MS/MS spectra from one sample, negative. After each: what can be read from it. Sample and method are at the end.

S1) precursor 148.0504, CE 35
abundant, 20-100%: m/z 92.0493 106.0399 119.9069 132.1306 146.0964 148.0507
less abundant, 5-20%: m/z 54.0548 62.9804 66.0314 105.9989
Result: Mass differences fit C2H2O to 106.0399. By mass alone: 92.0493 C6H6N-. Formula: undetermined. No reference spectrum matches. Observed at 1.4 min.

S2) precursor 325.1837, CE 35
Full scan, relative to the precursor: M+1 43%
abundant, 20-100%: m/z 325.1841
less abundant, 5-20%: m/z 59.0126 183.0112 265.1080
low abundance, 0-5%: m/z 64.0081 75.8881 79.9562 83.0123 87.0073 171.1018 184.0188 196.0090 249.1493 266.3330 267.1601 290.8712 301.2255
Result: By mass alone: 171.1018 C9H15O3-, 87.0073 C3H3O3-, 83.0123 C4H3O2-, 59.0126 C2H3O2-. Formula: undetermined. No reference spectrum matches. Observed at 1.5 min.

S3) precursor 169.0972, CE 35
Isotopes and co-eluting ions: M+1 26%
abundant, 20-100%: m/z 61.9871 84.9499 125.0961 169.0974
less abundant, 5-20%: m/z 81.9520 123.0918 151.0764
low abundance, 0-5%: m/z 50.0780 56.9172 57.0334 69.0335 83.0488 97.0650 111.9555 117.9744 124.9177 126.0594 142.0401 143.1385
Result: Mass differences fit CH2O2 to 123.0918. By mass alone: 125.0961 C8H13O-, 123.0918 C7H11N2-, 57.0334 C3H5O-. Formula: undetermined. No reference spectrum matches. Observed at 1.5 min.

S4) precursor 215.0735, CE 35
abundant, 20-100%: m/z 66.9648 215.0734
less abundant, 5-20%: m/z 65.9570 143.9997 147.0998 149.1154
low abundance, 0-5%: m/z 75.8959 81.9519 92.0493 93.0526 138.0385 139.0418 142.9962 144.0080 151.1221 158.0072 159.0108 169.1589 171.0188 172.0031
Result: Formula: undetermined. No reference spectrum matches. Observed at 1.5 min.

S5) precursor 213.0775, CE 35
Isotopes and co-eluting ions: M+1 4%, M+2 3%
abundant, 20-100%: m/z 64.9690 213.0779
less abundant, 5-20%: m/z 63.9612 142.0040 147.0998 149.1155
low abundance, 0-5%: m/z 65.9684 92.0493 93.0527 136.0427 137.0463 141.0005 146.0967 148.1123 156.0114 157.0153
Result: By mass alone: 148.1123 C10H14N-, 92.0493 C6H6N-. Formula: undetermined. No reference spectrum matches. Observed at 1.5 min.

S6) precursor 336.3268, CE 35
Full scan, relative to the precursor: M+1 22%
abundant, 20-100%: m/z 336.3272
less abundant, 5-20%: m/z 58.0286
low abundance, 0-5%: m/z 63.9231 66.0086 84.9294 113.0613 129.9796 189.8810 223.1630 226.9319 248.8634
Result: By mass alone: 58.0286 C2H4NO-. Tentative formulas, best first: C22H42NO- (score 0.26, explains 18%). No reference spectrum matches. Observed at 1.5 min.

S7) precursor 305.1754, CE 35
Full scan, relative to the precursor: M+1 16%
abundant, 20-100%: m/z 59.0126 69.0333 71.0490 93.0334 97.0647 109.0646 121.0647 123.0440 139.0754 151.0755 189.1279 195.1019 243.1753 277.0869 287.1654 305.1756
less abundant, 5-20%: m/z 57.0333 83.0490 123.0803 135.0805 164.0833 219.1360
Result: By mass alone: 151.0755 C9H11O2-, 135.0805 C9H11O-, 123.0440 C7H7O2-, 59.0126 C2H3O2-, 57.0333 C3H5O-. Formula: undetermined. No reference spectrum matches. Observed at 1.6 min.

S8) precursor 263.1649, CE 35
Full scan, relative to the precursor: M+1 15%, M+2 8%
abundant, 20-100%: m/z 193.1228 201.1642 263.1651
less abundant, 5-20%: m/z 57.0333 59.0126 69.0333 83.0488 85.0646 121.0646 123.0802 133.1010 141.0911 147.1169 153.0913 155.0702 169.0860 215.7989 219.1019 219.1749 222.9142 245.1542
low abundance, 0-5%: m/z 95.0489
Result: By mass alone: 169.0860 C9H13O3-, 155.0702 C8H11O3-, 153.0913 C9H13O2-, 147.1169 C11H15-, 141.0911 C8H13O2-, 133.1010 C10H13-, 59.0126 C2H3O2-, 57.0333 C3H5O-. Formula: undetermined. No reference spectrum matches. Observed at 1.6 min.

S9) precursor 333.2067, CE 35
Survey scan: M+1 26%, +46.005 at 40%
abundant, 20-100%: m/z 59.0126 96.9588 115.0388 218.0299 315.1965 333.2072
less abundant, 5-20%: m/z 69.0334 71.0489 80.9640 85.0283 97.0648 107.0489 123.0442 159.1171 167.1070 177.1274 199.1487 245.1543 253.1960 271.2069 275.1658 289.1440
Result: By mass alone: 159.1171 C12H15-, 123.0442 C7H7O2-, 115.0388 C5H7O3-, 85.0283 C4H5O2-, 59.0126 C2H3O2-. Formula: undetermined. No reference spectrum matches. Observed at 1.6 min.

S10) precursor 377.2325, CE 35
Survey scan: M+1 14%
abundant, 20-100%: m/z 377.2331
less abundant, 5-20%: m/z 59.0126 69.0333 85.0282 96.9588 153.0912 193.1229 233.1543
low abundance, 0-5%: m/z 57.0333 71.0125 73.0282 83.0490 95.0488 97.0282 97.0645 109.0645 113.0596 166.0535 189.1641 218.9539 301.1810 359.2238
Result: By mass alone: 153.0912 C9H13O2-, 85.0282 C4H5O2-, 73.0282 C3H5O2-, 71.0125 C3H3O2-, 59.0126 C2H3O2-, 57.0333 C3H5O-. Formula: undetermined. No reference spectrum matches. Observed at 1.7 min.

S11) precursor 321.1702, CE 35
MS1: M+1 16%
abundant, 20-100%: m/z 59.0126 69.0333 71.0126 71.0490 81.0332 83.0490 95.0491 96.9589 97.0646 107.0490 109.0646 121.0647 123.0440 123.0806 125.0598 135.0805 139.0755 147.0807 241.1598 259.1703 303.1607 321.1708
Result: By mass alone: 135.0805 C9H11O-, 125.0598 C7H9O2-, 123.0806 C8H11O-, 123.0440 C7H7O2-, 71.0126 C3H3O2-, 59.0126 C2H3O2-. Formula: undetermined. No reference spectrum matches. Observed at 1.7 min.

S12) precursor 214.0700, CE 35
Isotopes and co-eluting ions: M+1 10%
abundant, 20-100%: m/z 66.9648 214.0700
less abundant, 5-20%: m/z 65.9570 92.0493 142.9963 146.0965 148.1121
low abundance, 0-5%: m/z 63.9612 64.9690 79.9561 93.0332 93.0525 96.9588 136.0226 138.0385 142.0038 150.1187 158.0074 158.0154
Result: By mass alone: 142.9963 C5H3O5-, 92.0493 C6H6N-. Formula: undetermined. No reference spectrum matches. Observed at 1.7 min.

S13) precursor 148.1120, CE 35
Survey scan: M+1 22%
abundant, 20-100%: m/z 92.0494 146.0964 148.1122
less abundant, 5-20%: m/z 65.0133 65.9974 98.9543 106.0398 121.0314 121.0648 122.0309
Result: Mass differences fit C4H8 to 92.0494. Ion formula probably C10H14N-. A better scan would help confirm this. Observed at 1.7 min.

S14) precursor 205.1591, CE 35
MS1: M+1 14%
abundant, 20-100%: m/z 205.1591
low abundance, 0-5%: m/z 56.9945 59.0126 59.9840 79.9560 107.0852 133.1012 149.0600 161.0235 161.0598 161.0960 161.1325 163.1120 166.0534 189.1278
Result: By mass alone: 163.1120 C11H15O-, 161.1325 C12H17-, 133.1012 C10H13-, 107.0852 C8H11-. Formula: undetermined. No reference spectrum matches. Observed at 1.7 min.

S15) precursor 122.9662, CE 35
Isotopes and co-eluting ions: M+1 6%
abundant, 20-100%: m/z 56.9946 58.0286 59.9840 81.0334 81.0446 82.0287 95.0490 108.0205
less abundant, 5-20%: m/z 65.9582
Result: Formula: undetermined. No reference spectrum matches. Observed at 1.8 min.

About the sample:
MS platform: Q Exactive
Material: marine particulate matter on filter
Time: 96 hours
Treatment: 13C7,15N-labelled homarine
Dose: 90 nM
Method: HILIC negative mode DDA
Setting: Puget Sound seawater, 8 m depth, summer
Latitude and longitude as deposited: 48.15 N, 123.01 W
Project: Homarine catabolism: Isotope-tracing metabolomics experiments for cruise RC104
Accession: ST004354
